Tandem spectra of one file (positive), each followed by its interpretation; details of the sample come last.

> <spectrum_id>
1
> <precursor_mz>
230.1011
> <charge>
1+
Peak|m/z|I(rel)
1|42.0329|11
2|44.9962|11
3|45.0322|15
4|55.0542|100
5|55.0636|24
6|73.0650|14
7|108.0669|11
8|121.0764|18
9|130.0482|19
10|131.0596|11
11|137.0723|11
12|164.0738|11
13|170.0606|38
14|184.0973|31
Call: Best ion formula, uncertain: C10H16NO5+. tR 302 s. CE 20.

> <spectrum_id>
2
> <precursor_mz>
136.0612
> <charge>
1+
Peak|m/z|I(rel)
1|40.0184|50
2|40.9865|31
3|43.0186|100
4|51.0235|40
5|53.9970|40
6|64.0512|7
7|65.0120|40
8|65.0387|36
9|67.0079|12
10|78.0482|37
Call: Best ion formula, uncertain: C5H6N5+. Much of the strong signal is not assigned to this ion. tR 306 s. CE 20.

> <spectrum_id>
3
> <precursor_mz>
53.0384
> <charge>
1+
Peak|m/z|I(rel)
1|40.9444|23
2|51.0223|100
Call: Ion formula C4H5+; adduct and structure open. Possibly formed in the source. tR 304 s. CE 20.

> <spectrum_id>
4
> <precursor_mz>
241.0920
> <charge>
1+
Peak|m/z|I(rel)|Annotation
1|43.0189|14|
2|43.9900|14|
3|44.0494|13|C2H6N+
4|52.0176|10|C3H2N+
5|55.0290|20|C2H3N2+
6|57.0331|50|C3H5O+
7|67.0188|40|
8|97.0281|18|C5H5O2+
9|110.0345|100|C4H4N3O+
10|110.0704|10|C5H8N3+
11|124.0488|14|
12|127.0600|10|C4H7N4O+
13|152.0452|17|C6H6N3O2+
14|193.0552|10|
Call: Best ion formula, uncertain: C9H13N4O4+. tR 309 s. CE 20.
Candidates, with the chance of each: Acadesine, NC(=O)c1ncn(C2OC(CO)C(O)C2O)c1N as [M+H-H2O]+ (30%); NC(=O)c1ncn2c1NCC1OC2C(O)C1O as [M+H]+ (5%); none of these (65%)

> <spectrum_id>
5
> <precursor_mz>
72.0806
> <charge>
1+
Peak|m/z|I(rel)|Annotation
1|42.0337|63|C2H4N+
2|44.0515|45|
3|55.0551|65|
4|56.0490|100|C3H6N+
Call: Ion formula C4H10N+; adduct and structure open. Possibly formed in the source. tR 299 s. CE 20.

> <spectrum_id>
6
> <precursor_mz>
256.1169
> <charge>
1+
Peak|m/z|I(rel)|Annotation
1|42.0347|5|
2|43.0180|6|C2H3O+
3|44.0494|4|C2H6N+
4|45.0585|5|
5|56.0503|6|
6|57.0330|20|C3H5O+
7|59.0726|6|
8|60.0811|27|C3H10N+
9|67.0549|4|C5H7+
10|70.0662|4|
11|85.0283|100|C4H5O2+
12|144.1019|11|C7H14NO2+
13|197.0431|6|C9H9O5+
14|240.0873|6|
Call: Likely formula C12H17NO5 ([M+H]+, ion C12H18NO5+). tR 301 s. CE 20.
Candidates for C12H17NO5 [M+H]+, with the chance of each: 2-furoylcarnitine, C[N+](C)(C)CC(CC(=O)[O-])OC(=O)c1ccco1 (52%); none of these (48%)

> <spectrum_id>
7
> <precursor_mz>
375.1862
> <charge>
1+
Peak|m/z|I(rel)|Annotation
1|44.0494|14|C2H6N+
2|46.0282|23|CH4NO+
3|84.0435|35|C4H6NO+
4|86.0965|45|C5H12N+
5|130.0491|36|C5H8NO3+
6|133.0781|14|
7|135.0878|15|
8|147.0755|100|C5H11N2O3+
9|148.0786|14|
10|156.0772|16|
11|198.0747|14|C9H12NO4+
12|199.1056|66|
13|201.1229|40|C9H17N2O3+
14|260.1575|22|
Call: Best ion formula, uncertain: C15H27N4O7+. This spectrum alone may not be enough to confirm it. tR 310 s. CE 20.

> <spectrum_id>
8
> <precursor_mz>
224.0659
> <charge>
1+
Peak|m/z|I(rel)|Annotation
1|43.0184|25|C2H3O+
2|44.0183|29|
3|46.0293|28|CH4NO+
4|53.9970|24|C2NO+
5|54.0326|27|
6|57.0330|72|C3H5O+
7|67.0172|76|C4H3O+
8|109.0509|26|C6H7NO+•
9|110.0342|100|C4H4N3O+
10|117.0543|28|
11|128.0469|33|
12|135.1044|27|
13|142.0814|24|
14|206.1163|46|
Call: Best ion formula, uncertain: C9H10N3O4+. Another ion of the same compound would help confirm this. tR 305 s. CE 20.

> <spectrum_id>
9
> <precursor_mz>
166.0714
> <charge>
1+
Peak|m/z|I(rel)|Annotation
1|42.0342|55|C2H4N+
2|43.0290|12|
3|70.0657|9|C4H8N+
4|83.0224|13|
5|107.0447|8|
6|110.0348|15|C4H4N3O+
7|117.0561|9|
8|120.0811|100|
9|121.0500|12|C5H5N4+
10|121.0829|13|
11|149.0450|69|C6H5N4O+
12|150.0514|9|
13|153.0407|8|
14|166.0725|10|C6H8N5O+ (precursor)
Call: Likely formula C6H7N5O ([M+H]+, ion C6H8N5O+). tR 302 s. CE 20.
Candidates for C6H7N5O [M+H]+, with the chance of each: 7-MeG, Cn1cnc2nc(N)nc(O)c21 (30%); Cn1c(=O)[nH]c2[nH]cnc2c1=N (11%); none of these (59%)

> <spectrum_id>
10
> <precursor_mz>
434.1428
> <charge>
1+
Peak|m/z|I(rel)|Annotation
1|56.0499|10|C3H6N+
2|57.0329|7|C3H5O+
3|108.0445|30|C6H6NO+
4|120.0801|9|C8H10N+
5|134.0582|9|
6|137.0599|50|C8H9O2+
7|166.0852|16|C9H12NO2+
8|243.0877|12|C14H13NO3+•
9|258.1117|88|C15H16NO3+
10|259.1149|23|
11|260.1179|8|
12|269.1130|21|
13|356.1692|9|
14|434.1431|100|C21H24NO9+ (precursor)
Call: Best ion formula, uncertain: C21H24NO9+. tR 309 s. CE 20.

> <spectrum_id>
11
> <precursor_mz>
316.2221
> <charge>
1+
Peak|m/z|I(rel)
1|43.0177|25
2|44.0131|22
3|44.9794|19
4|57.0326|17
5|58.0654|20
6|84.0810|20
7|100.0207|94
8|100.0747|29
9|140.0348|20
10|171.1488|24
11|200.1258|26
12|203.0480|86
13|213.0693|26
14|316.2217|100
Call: Small ions: 171.1488 C9H19N2O+, 84.0810 C5H10N+, 58.0654 C3H8N+, 43.0177 C2H3O+. Often a marker: 84.0810 (lysine or pipecolate immonium); isomers are possible. tR 311 s. CE 20.

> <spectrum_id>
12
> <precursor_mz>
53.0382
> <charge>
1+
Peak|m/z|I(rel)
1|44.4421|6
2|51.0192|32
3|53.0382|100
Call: Ion formula C4H5+; adduct and structure open. Possibly formed in the source. tR 303 s. CE 20.

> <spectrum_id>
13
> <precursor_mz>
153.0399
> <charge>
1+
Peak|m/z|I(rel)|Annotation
1|41.0381|26|C3H5+
2|43.0290|66|
3|44.0129|71|CH2NO+
4|53.0140|100|C2HN2+
5|56.0511|8|
6|69.0074|17|C2HN2O+
7|70.0666|38|
8|71.0489|29|
9|109.0508|40|C4H5N4+
10|110.0333|30|
11|136.0132|26|
12|136.8543|14|
13|153.0423|19|
Call: Likely formula C5H4N4O2 ([M+H]+, ion C5H5N4O2+). tR 299 s. CE 20.
Candidates for C5H4N4O2 [M+H]+, with the chance of each: Oxypurinol, O=c1nc2[nH][nH]cc-2c(=O)[nH]1 (44%); 2-amino-4-hydroxy-6-oxo-1H-pyrimidine-5-carbonitrile, N#Cc1c(O)nc(N)[nH]c1=O (6%); none of these (50%)

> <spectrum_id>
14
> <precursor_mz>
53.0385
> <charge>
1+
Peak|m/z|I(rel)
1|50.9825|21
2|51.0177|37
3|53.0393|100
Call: Ion formula C4H5+; adduct and structure open. Possibly formed in the source. tR 306 s. CE 20.

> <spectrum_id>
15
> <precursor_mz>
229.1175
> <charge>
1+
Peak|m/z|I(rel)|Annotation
1|43.0172|100|C2H3O+
2|44.0118|33|
3|44.0493|32|C2H6N+
4|53.0382|62|C4H5+
5|56.0491|73|C3H6N+
6|85.0303|26|
7|96.0678|32|
8|109.0755|50|C6H9N2+
9|137.0682|37|
10|138.0749|36|C4H12NO4+
11|139.0840|53|
12|150.0794|26|
13|151.0871|63|
14|152.0798|30|
Call: Best ion formula, uncertain: C10H17N2O4+. tR 309 s. CE 20.

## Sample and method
Source: Homo sapiens
Acquired on: Bruker TIMS tof MS
Material: urine
Extract: FASP residue (concentrate)
Sample: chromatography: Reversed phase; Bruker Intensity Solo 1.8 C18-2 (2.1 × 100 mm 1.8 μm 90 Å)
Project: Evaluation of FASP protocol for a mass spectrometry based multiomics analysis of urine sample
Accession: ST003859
